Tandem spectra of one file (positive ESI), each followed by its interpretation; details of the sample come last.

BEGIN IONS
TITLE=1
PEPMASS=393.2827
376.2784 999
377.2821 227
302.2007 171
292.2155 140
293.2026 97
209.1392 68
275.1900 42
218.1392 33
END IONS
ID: Tentative composition C21H37N4O3+. A better scan would help confirm this. Much of the strong signal is not assigned to this ion. RT = 9.4 min

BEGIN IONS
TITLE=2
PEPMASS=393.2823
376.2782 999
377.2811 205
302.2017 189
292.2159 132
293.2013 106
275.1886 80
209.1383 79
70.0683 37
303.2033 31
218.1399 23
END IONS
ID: The ion is C21H37N4O3+. A better scan would help confirm this. Much of the strong signal is not assigned to this ion. RT = 9.4 min

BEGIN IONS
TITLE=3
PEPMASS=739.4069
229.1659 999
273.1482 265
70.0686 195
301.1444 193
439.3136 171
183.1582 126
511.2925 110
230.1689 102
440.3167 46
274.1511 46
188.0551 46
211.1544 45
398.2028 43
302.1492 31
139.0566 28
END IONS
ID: Tentative composition C37H55N8O8+. A better scan would help confirm this. Estimated probability 0.51. RT = 9.3 min.
Peak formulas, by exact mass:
211.1544 = C10H19N4O+
273.1482 = C17H21O3+
398.2028 = C17H28N5O6+

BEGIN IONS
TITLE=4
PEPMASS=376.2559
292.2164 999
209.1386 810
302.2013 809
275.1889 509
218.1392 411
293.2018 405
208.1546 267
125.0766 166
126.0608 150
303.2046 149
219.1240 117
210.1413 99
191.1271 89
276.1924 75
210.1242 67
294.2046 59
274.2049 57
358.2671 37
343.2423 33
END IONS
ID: [M+H]+ of C21H33N3O3; best candidate, uncertain: CC(C)(C)C(=O)Nc1cc(NC(=O)C(C)(C)C)cc(NC(=O)C(C)(C)C)c1. A better scan would help confirm this. Estimated probability 0.61. RT = 9.5 min.
Structure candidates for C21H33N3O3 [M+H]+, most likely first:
CC(C)(C)C(=O)Nc1cc(NC(=O)C(C)(C)C)cc(NC(=O)C(C)(C)C)c1: 0.61
something else: 0.39
Peak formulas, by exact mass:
210.1242 = C10H16N3O2+
293.2018 = C20H25N2+

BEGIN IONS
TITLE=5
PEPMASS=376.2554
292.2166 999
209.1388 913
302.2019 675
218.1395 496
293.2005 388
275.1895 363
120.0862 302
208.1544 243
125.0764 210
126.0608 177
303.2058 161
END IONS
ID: Tentative composition C21H34N3O3+. A better scan would help confirm this. RT = 9.4 min

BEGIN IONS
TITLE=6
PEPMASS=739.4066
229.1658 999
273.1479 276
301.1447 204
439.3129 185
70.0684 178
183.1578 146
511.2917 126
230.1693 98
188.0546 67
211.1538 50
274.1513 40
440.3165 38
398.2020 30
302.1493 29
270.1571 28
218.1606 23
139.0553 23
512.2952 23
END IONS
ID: Tentative composition C37H55N8O8+. A better scan would help confirm this. Estimated probability 0.66. RT = 9.3 min.
Peak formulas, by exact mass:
188.0546 = C7H10NO5+

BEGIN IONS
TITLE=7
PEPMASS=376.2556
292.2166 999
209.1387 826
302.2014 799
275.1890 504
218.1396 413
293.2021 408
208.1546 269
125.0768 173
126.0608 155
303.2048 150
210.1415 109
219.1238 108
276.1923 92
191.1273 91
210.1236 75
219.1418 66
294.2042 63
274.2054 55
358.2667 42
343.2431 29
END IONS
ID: Tentative composition C21H34N3O3+. A better scan would help confirm this. RT = 9.5 min

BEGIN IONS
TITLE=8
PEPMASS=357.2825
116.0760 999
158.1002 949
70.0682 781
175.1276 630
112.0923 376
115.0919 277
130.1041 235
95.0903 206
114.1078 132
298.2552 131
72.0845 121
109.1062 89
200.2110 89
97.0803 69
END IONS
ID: Tentative composition C18H37N4O3+. A better scan would help confirm this. RT = 8.8 min

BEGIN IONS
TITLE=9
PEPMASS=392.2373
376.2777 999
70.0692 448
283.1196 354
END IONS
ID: Tentative composition C20H35NNaO5+. This ion alone may not settle the call. RT = 9.7 min

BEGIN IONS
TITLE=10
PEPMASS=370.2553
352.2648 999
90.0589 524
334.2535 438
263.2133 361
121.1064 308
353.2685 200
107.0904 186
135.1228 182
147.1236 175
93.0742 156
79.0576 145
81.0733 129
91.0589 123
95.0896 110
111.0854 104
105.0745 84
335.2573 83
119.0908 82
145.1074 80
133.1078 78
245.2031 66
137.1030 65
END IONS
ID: Tentative composition C20H36NO5+. A better scan would help confirm this. Much of the strong signal is not assigned to this ion. RT = 9.7 min

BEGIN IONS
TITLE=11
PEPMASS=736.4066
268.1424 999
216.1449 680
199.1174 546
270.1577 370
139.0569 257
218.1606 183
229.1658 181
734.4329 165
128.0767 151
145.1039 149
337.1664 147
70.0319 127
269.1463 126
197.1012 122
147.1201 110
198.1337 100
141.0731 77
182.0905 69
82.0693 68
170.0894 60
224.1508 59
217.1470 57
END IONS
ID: Unassigned. RT = 9.4 min

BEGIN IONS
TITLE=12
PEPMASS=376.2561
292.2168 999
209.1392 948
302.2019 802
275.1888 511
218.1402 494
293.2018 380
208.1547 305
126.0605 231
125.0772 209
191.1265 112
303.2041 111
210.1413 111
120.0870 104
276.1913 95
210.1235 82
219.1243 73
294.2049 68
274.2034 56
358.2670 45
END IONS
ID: [M+H]+ of C21H33N3O3; best candidate, uncertain: CC(C)(C)C(=O)Nc1cc(NC(=O)C(C)(C)C)cc(NC(=O)C(C)(C)C)c1. A better scan would help confirm this. Estimated probability 0.57. RT = 9.4 min.
Structure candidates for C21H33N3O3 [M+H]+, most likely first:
CC(C)(C)C(=O)Nc1cc(NC(=O)C(C)(C)C)cc(NC(=O)C(C)(C)C)c1: 0.57
something else: 0.43
Peak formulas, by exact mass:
210.1235 = C10H16N3O2+
293.2018 = C20H25N2+

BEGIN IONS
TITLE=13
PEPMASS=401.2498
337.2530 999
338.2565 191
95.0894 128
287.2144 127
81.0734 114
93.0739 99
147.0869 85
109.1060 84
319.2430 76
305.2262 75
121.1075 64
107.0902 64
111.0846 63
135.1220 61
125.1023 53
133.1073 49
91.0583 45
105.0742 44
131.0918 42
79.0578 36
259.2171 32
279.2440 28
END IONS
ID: Tentative composition C21H37O7+. A better scan would help confirm this. Much of the strong signal is not assigned to this ion. RT = 10.3 min

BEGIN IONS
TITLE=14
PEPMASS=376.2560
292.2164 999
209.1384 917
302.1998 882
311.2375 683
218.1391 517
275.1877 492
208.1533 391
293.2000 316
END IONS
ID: [M+H]+ of C21H33N3O3; best candidate, uncertain: CC(C)(C)C(=O)Nc1cc(NC(=O)C(C)(C)C)cc(NC(=O)C(C)(C)C)c1. A better scan would help confirm this. Estimated probability 0.57. RT = 9.7 min.
Structure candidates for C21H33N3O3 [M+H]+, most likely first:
CC(C)(C)C(=O)Nc1cc(NC(=O)C(C)(C)C)cc(NC(=O)C(C)(C)C)c1: 0.57
something else: 0.43
Peak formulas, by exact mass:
293.2000 = C20H25N2+

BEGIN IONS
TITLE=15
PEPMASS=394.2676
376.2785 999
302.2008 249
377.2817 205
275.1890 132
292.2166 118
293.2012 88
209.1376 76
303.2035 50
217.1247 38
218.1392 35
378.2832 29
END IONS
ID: Tentative composition C21H36N3O4+. A better scan would help confirm this. Much of the strong signal is not assigned to this ion. RT = 9.5 min

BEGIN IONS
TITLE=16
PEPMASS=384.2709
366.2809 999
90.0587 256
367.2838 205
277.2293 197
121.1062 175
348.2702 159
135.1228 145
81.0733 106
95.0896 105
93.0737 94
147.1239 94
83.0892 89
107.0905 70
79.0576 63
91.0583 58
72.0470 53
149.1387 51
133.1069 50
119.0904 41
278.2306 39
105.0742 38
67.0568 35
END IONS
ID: Tentative composition C21H38NO5+. A better scan would help confirm this. Much of the strong signal is not assigned to this ion. RT = 10.2 min

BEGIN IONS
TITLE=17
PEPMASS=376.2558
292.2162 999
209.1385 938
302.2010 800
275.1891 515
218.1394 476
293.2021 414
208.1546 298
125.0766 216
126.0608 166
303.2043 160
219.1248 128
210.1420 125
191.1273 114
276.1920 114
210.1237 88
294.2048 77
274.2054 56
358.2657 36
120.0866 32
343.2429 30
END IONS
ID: [M+H]+ of C21H33N3O3; best candidate, uncertain: CC(C)(C)C(=O)Nc1cc(NC(=O)C(C)(C)C)cc(NC(=O)C(C)(C)C)c1. A better scan would help confirm this. Estimated probability 0.60. RT = 9.4 min.
Structure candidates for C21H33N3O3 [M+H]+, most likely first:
CC(C)(C)C(=O)Nc1cc(NC(=O)C(C)(C)C)cc(NC(=O)C(C)(C)C)c1: 0.60
something else: 0.40
Peak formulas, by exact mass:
210.1237 = C10H16N3O2+
293.2021 = C20H25N2+

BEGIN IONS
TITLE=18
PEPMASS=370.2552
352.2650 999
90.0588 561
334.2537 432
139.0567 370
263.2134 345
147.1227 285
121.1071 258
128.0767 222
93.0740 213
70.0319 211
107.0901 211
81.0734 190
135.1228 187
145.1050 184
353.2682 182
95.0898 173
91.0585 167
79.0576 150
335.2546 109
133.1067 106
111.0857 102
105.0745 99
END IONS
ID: Tentative composition C20H36NO5+. A better scan would help confirm this. Much of the strong signal is not assigned to this ion. RT = 9.7 min

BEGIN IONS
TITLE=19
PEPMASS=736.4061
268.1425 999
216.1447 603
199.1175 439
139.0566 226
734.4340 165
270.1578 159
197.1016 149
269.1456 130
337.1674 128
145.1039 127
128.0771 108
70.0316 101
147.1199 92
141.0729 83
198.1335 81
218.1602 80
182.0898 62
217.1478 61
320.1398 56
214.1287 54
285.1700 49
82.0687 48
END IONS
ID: Unknown. RT = 9.4 min

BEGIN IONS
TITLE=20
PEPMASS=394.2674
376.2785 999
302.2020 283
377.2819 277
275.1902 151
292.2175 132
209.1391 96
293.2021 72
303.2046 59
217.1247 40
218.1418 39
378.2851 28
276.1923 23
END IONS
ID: Tentative composition C21H36N3O4+. A better scan would help confirm this. Much of the strong signal is not assigned to this ion. RT = 9.5 min

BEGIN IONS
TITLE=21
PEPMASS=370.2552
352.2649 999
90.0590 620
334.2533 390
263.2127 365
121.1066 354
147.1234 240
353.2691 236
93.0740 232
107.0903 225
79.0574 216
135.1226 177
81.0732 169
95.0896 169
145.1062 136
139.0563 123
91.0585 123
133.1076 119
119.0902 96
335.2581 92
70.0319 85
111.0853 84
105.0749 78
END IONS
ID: Tentative composition C20H36NO5+. A better scan would help confirm this. Much of the strong signal is not assigned to this ion. RT = 9.7 min

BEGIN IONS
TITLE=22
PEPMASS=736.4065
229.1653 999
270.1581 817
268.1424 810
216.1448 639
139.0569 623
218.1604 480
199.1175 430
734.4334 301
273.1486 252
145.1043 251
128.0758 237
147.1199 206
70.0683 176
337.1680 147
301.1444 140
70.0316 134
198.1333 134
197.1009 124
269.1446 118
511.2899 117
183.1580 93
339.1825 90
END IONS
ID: Unassigned. RT = 9.3 min

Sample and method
Organism: Burkholderia
Acquired on: impact
Genotype: hmgA variant
Strain: Burkholderia cenocepacia J2315 hmgA variant
Medium: LB
Time: 48 h
Extract: solid-phase extraction
Study: Burkholderia trimethoprim LB
